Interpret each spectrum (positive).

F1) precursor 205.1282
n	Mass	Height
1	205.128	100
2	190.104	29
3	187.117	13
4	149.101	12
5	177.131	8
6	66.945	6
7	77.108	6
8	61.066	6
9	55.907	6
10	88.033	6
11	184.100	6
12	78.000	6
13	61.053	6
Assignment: Losses from the precursor: H2O to 187.117. Low-mass fragments fit 61.066 C3H9O+. Elutes at 532 s.

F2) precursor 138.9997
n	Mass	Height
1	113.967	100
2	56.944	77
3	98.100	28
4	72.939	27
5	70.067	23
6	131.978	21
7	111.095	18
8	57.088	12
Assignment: Reads as inorganic or metal-containing ion. Elutes at 534 s.

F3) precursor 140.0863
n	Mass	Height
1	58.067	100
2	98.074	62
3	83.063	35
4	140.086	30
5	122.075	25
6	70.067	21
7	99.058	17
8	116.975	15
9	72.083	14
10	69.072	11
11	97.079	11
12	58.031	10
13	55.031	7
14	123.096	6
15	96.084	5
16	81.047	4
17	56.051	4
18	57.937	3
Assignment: Losses from the precursor: H2O to 122.075, HNCO to 97.079. Elutes at 540 s.

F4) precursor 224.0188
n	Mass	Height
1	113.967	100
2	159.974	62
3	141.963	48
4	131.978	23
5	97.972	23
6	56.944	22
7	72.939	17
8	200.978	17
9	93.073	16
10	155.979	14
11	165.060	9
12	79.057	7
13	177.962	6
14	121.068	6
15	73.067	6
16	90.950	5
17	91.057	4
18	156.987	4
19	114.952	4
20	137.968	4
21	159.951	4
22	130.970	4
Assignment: Reads as inorganic or metal-containing ion. A better scan would help confirm this. Elutes at 542 s.

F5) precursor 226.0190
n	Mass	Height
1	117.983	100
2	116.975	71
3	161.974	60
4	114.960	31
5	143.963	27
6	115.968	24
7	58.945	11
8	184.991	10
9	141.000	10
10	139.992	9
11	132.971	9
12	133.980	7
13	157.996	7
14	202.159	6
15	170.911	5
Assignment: Reads as inorganic or metal-containing ion. Elutes at 543 s.

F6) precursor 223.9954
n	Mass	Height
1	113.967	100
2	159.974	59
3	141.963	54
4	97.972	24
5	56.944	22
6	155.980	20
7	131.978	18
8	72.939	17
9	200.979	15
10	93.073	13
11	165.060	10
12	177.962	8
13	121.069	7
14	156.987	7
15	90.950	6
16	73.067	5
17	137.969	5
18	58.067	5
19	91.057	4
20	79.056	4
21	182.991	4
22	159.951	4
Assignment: Reads as inorganic or metal-containing ion. Elutes at 545 s.

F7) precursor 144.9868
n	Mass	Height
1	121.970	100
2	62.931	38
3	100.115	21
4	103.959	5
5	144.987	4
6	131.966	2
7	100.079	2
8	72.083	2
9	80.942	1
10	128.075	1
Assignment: Reads as inorganic or metal-containing ion. Elutes at 549 s.

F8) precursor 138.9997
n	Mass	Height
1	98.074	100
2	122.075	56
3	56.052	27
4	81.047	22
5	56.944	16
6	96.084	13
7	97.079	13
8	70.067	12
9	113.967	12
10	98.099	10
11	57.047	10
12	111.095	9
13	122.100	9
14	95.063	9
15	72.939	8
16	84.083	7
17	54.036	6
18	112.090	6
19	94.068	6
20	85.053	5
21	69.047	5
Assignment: Reads as inorganic or metal-containing ion. A better scan would help confirm this. Elutes at 562 s.

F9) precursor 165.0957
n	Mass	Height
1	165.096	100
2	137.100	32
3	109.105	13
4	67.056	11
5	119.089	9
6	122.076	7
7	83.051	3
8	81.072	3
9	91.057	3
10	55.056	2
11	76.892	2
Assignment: Losses from the precursor: CO to 137.100, CH2O2 to 119.089. Elutes at 563 s.

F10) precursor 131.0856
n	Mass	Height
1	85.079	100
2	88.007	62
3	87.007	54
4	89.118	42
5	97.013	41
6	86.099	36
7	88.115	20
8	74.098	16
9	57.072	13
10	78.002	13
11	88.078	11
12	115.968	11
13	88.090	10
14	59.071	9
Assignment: Ion formula probably C10H11+. May be an in-source fragment. Elutes at 565 s.

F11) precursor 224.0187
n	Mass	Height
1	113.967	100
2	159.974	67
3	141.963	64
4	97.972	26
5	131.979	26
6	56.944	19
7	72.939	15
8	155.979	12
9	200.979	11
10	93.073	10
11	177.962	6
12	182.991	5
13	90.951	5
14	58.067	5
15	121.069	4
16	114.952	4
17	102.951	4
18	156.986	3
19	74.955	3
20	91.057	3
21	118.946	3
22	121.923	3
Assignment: Reads as inorganic or metal-containing ion. Elutes at 568 s.

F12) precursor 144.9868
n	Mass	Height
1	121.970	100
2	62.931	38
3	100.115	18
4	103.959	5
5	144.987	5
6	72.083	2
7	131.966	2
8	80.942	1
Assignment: Reads as inorganic or metal-containing ion. Elutes at 570 s.

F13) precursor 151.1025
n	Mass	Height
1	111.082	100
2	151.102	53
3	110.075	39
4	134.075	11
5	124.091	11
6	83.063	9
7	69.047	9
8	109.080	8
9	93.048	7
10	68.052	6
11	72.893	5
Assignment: Losses from the precursor: NH3 to 134.075, HCN to 124.091. Elutes at 577 s.

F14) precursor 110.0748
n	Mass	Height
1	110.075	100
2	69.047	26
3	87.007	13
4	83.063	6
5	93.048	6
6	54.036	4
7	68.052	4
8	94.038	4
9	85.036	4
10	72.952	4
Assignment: Losses from the precursor: NH3 to 93.048, HCN to 83.063. Elutes at 587 s.

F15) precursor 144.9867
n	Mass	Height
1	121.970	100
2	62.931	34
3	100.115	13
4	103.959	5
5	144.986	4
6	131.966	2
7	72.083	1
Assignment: Reads as inorganic or metal-containing ion. Elutes at 592 s.

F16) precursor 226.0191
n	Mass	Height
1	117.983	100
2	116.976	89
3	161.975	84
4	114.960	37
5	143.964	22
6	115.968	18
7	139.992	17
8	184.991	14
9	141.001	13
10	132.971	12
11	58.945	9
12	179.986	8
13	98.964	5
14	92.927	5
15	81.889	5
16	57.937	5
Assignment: Reads as inorganic or metal-containing ion. Elutes at 594 s.

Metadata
Source: Mus musculus
Mass spectrometer: Q Exactive
Dataset: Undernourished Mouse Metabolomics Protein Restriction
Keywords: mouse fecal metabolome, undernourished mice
